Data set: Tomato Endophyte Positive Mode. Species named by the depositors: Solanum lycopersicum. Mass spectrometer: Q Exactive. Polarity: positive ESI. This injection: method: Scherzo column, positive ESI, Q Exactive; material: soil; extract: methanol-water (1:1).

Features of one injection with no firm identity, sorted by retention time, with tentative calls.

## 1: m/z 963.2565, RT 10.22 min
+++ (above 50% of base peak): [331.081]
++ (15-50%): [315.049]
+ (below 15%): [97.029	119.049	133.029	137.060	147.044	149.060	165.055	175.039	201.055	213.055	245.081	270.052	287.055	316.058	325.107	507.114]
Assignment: Best ion formula, uncertain: C47H47O22+. Estimated probability 0.62.
Peaks: 507.114 C23H23O13+; 331.081 C17H15O7+; 325.107 C19H17O5+; 315.049 C16H11O7+; 175.039 C10H7O3+; 137.060 C8H9O2+; 133.029 C8H5O2+; 97.029 C5H5O2+

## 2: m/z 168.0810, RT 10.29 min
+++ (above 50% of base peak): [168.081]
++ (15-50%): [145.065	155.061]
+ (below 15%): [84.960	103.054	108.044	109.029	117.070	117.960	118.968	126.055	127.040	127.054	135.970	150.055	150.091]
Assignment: Best ion formula, uncertain: C12H10N+. This ion alone may not settle the call.

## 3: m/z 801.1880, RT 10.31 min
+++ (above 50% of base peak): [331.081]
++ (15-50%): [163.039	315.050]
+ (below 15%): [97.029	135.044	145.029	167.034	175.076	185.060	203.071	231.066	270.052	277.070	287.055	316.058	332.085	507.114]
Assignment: Likely formula C37H36O20 ([M+H]+, ion C37H37O20+). Estimated probability 0.84.
Peaks: 507.114 C23H23O13+; 331.081 C17H15O7+; 315.050 C16H11O7+; 163.039 C9H7O3+; 97.029 C5H5O2+
Chance of each structure for C37H36O20 [M+H]+: COc1cc(-c2cc(=O)c3c(O)cc(OC4OC(C(=O)O)C(O)C(O)C4OC4OCC(O)(COC(=O)C=Cc5ccc(O)c(O)c5)C4O)cc3o2)cc(OC)c1O (in silico) 0.11; something else 0.89

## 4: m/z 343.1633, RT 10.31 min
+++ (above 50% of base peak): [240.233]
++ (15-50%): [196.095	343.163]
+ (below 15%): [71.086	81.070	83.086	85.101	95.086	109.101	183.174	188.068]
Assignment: Likely formula C17H24N2O4 ([M+Na]+, ion C17H24N2NaO4+). Much of the strong signal is not assigned to this ion.

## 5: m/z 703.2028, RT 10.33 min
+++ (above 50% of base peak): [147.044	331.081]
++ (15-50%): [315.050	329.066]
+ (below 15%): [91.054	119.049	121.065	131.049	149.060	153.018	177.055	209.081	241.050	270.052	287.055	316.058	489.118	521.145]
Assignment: Best ion formula, uncertain: C37H35O14+. Estimated probability 0.51.
Peaks: 489.118 C27H21O9+; 331.081 C17H15O7+; 329.066 C17H13O7+; 315.050 C16H11O7+; 270.052 C15H10O5+•; 241.050 C14H9O4+; 209.081 C11H13O4+; 177.055 C10H9O3+; 153.018 C7H5O4+; 149.060 C9H9O2+; 147.044 C9H7O2+; 119.049 C8H7O+

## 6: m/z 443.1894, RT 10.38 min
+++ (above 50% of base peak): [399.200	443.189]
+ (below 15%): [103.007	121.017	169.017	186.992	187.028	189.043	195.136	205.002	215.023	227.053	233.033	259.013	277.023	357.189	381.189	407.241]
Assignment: Likely formula C19H32O10 ([M+Na]+, ion C19H32NaO10+). A better scan would help confirm this. Estimated probability 0.87.
Peaks: 443.189 C19H32NaO10+ precursor; 399.200 C18H32NaO8+; 357.189 C16H30NaO7+; 195.136 C10H20NaO2+

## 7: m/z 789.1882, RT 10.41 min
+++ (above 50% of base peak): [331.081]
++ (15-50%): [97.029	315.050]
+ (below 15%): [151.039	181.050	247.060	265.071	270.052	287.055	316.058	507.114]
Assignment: Likely formula C36H36O20 ([M+H]+, ion C36H37O20+). Estimated probability 0.76.
Peaks: 507.114 C23H23O13+; 331.081 C17H15O7+; 315.050 C16H11O7+; 151.039 C8H7O3+; 97.029 C5H5O2+

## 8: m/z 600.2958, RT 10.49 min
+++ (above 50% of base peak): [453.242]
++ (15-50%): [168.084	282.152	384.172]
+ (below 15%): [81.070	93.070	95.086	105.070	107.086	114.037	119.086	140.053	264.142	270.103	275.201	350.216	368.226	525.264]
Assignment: Small ions: 105.070 C8H9+, 95.086 C7H11+, 93.070 C7H9+, 81.070 C6H9+. Formula candidates: C28H46N3O9S+ (100% of fragment height). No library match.

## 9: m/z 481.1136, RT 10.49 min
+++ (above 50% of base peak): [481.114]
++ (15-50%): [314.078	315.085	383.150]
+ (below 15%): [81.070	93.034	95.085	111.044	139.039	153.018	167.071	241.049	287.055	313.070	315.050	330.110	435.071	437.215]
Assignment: Likely formula C25H20O10 ([M+H]+, ion C25H21O10+). Estimated probability 0.82.
Peaks: 481.114 C25H21O10+ precursor; 435.071 C23H15O9+; 315.050 C16H11O7+; 314.078 C17H14O6+•; 313.070 C17H13O6+; 287.055 C15H11O6+; 241.049 C14H9O4+; 167.071 C9H11O3+; 153.018 C7H5O4+; 139.039 C7H7O3+; 111.044 C6H7O2+; 95.085 C7H11+; 93.034 C6H5O+; 81.070 C6H9+

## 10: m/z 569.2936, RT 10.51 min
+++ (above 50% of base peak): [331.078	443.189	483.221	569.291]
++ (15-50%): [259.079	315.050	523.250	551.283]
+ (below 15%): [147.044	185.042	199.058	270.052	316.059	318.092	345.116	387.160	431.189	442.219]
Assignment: Best ion formula, uncertain: C27H46NaO11+.
Peaks: 569.291 C27H46NaO11+ precursor; 551.283 C27H44NaO10+; 523.250 C25H40NaO10+; 483.221 C22H36NaO10+; 443.189 C19H32NaO10+; 431.189 C18H32NaO10+; 345.116 C13H22NaO9+; 259.079 C9H16NaO7+; 185.042 C6H10NaO5+

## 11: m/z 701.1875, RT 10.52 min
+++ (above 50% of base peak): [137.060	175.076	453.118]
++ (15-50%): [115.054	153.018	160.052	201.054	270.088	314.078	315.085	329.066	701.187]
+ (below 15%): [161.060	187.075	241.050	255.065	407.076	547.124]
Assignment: Likely formula C37H32O14 ([M+H]+, ion C37H33O14+). Estimated probability 0.81.
Peaks: 701.187 C37H33O14+ precursor; 547.124 C29H23O11+; 453.118 C24H21O9+; 407.076 C22H15O8+; 329.066 C17H13O7+; 315.085 C17H15O6+; 314.078 C17H14O6+•; 270.088 C16H14O4+•; 255.065 C15H11O4+; 241.050 C14H9O4+; 201.054 C12H9O3+; 187.075 C12H11O2+; 175.076 C11H11O2+; 161.060 C10H9O2+; 160.052 C10H8O2+•; 153.018 C7H5O4+; 137.060 C8H9O2+; 115.054 C9H7+

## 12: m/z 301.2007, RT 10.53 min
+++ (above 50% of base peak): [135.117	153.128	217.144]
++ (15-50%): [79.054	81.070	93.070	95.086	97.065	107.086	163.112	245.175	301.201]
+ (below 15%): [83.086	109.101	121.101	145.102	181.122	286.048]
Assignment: Likely formula C16H28O5 ([M+H]+, ion C16H29O5+). Estimated probability 0.78.
Peaks: 301.201 C16H29O5+ precursor; 245.175 C13H25O4+; 217.144 C11H21O4+; 181.122 C11H17O2+; 163.112 C11H15O+; 153.128 C10H17O+; 145.102 C11H13+; 135.117 C10H15+; 121.101 C9H13+; 109.101 C8H13+; 107.086 C8H11+; 97.065 C6H9O+; 95.086 C7H11+; 93.070 C7H9+; 83.086 C6H11+; 81.070 C6H9+; 79.054 C6H7+

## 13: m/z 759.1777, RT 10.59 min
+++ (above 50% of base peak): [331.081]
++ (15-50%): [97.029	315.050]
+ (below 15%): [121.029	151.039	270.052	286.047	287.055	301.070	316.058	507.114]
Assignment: Formula candidates: C35H35O19+ (100% of fragment height). Top candidate: [M+H]+ of C35H34O19. Assuming C35H35O19+: main product ions: 507.114 C23H23O13+, 331.081 C17H15O7+, 315.050 C16H11O7+, 301.070 C16H13O6+, 121.029 C7H5O2+, 97.029 C5H5O2+. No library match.

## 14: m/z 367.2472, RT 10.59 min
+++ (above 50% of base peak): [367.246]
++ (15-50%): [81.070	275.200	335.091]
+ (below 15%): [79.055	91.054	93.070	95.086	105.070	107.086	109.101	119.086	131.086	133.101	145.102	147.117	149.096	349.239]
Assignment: Likely formula C21H34O5 ([M+H]+, ion C21H35O5+). Estimated probability 0.81.
Peaks: 367.246 C21H35O5+ precursor; 349.239 C21H33O4+; 275.200 C18H27O2+; 149.096 C10H13O+; 147.117 C11H15+; 145.102 C11H13+; 133.101 C10H13+; 131.086 C10H11+; 119.086 C9H11+; 109.101 C8H13+; 107.086 C8H11+; 105.070 C8H9+; 95.086 C7H11+; 93.070 C7H9+; 91.054 C7H7+; 81.070 C6H9+; 79.055 C6H7+

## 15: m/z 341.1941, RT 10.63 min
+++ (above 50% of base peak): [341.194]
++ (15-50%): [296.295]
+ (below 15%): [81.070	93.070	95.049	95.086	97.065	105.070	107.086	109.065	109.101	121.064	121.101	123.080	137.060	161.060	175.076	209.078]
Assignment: Small ions: 121.101 C9H13+, 109.101 C8H13+, 109.065 C7H9O+, 107.086 C8H11+, 105.070 C8H9+, 97.065 C6H9O+, 95.086 C7H11+, 95.049 C6H7O+, 93.070 C7H9+, 81.070 C6H9+. Formula: undetermined. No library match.

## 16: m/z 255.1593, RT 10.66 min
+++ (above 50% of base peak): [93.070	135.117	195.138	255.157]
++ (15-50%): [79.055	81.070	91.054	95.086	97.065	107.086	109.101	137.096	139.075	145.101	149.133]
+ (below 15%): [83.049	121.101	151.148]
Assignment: Losses from the precursor: C2H4O2 to 195.138, C6H10O4 to 109.101. Formula candidates: C14H23O4+ (100% of fragment height). Assuming C14H23O4+: peaks explained: 195.138 C12H19O2+, 151.148 C11H19+, 149.133 C11H17+, 145.101 C11H13+, 139.075 C8H11O2+, 137.096 C9H13O+, 135.117 C10H15+, 121.101 C9H13+, 109.101 C8H13+, 107.086 C8H11+, 97.065 C6H9O+, 95.086 C7H11+, 93.070 C7H9+, 91.054 C7H7+, 83.049 C5H7O+, 81.070 C6H9+, 79.055 C6H7+. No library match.

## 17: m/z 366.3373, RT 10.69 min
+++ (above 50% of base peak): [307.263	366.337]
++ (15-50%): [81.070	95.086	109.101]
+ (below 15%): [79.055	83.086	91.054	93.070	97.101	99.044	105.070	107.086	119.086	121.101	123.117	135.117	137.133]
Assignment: Tentatively the lipid FA 18:2 ester of choline (C23H44NO2, [M]+). Estimated probability 0.63.
Peaks: 366.337 C23H44NO2+ precursor; 307.263 C20H35O2+; 123.117 C9H15+; 121.101 C9H13+; 109.101 C8H13+; 107.086 C8H11+; 95.086 C7H11+; 93.070 C7H9+; 91.054 C7H7+; 83.086 C6H11+; 81.070 C6H9+; 79.055 C6H7+

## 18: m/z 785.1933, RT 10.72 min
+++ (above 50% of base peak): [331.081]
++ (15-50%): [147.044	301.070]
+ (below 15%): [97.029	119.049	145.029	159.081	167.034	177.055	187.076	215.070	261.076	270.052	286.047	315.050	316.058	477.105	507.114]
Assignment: Likely formula C37H36O19 ([M+H]+, ion C37H37O19+). Estimated probability 0.90.
Peaks: 507.114 C23H23O13+; 331.081 C17H15O7+; 315.050 C16H11O7+; 301.070 C16H13O6+; 177.055 C10H9O3+; 147.044 C9H7O2+; 97.029 C5H5O2+

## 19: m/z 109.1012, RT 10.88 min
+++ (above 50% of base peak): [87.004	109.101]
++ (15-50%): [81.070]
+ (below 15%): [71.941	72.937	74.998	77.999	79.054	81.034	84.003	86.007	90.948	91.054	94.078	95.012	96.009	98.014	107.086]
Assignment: Composition C8H13+; not identified further.

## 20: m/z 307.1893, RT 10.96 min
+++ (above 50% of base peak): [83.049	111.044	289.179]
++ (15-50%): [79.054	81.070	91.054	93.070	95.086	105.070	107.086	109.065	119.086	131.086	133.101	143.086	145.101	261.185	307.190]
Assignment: Tentatively the lipid FA 18:5;O2 (C18H26O4, [M+H]+). Estimated probability 0.50.
Peaks: 307.190 C18H27O4+ precursor; 261.185 C17H25O2+; 145.101 C11H13+; 143.086 C11H11+; 133.101 C10H13+; 131.086 C10H11+; 119.086 C9H11+; 111.044 C6H7O2+; 109.065 C7H9O+; 107.086 C8H11+; 105.070 C8H9+; 95.086 C7H11+; 93.070 C7H9+; 91.054 C7H7+; 83.049 C5H7O+; 81.070 C6H9+; 79.054 C6H7+

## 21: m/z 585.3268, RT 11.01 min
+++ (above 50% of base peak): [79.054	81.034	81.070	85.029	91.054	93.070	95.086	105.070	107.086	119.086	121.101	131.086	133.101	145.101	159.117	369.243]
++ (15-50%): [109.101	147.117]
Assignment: Best ion formula, uncertain: C30H49O11+. Estimated probability 0.86.
Peaks: 159.117 C12H15+; 147.117 C11H15+; 145.101 C11H13+; 133.101 C10H13+; 131.086 C10H11+; 121.101 C9H13+; 119.086 C9H11+; 109.101 C8H13+; 107.086 C8H11+; 105.070 C8H9+; 95.086 C7H11+; 93.070 C7H9+; 91.054 C7H7+; 85.029 C4H5O2+; 81.070 C6H9+; 81.034 C5H5O+; 79.054 C6H7+

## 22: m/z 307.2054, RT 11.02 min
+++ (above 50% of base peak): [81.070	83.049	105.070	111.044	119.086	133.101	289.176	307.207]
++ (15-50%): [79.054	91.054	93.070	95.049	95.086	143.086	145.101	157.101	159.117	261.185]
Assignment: Small ions: 159.117 C12H15+, 157.101 C12H13+, 145.101 C11H13+, 143.086 C11H11+, 133.101 C10H13+, 119.086 C9H11+, 105.070 C8H9+, 95.086 C7H11+, 95.049 C6H7O+, 93.070 C7H9+, 91.054 C7H7+, 83.049 C5H7O+, 81.070 C6H9+, 79.054 C6H7+. Formula: undetermined. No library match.

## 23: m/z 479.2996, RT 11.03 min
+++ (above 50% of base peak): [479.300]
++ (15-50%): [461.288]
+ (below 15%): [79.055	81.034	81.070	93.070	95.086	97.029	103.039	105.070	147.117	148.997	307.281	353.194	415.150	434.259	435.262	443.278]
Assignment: Best ion formula, uncertain: C27H43O7+. Estimated probability 0.58.
Peaks: 479.300 C27H43O7+ precursor; 461.288 C27H41O6+; 443.278 C27H39O5+; 147.117 C11H15+; 105.070 C8H9+; 103.039 C4H7O3+; 97.029 C5H5O2+; 95.086 C7H11+; 93.070 C7H9+; 81.070 C6H9+; 81.034 C5H5O+; 79.055 C6H7+

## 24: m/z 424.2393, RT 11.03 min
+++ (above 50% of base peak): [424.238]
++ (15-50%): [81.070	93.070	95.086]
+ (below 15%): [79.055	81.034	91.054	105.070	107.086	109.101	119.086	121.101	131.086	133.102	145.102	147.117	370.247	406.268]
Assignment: Small ions: 147.117 C11H15+, 145.102 C11H13+, 133.102 C10H13+, 131.086 C10H11+, 121.101 C9H13+, 119.086 C9H11+, 109.101 C8H13+, 107.086 C8H11+, 105.070 C8H9+, 95.086 C7H11+, 93.070 C7H9+, 91.054 C7H7+, 81.070 C6H9+, 81.034 C5H5O+, 79.055 C6H7+. Formula candidates: C28H30N3O+ (87% of fragment height). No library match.

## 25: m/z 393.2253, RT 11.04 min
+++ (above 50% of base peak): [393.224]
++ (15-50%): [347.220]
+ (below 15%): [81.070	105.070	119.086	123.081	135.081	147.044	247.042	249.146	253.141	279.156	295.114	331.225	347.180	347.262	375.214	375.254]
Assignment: Likely formula C20H34O6 ([M+Na]+, ion C20H34NaO6+). Estimated probability 0.81.
Peaks: 393.224 C20H34NaO6+ precursor; 375.214 C20H32NaO5+; 347.220 C19H32NaO4+; 331.225 C19H32NaO3+; 279.156 C14H24NaO4+; 253.141 C12H22NaO4+; 249.146 C13H22NaO3+; 147.044 C9H7O2+; 135.081 C9H11O+; 123.081 C8H11O+; 119.086 C9H11+; 105.070 C8H9+; 81.070 C6H9+
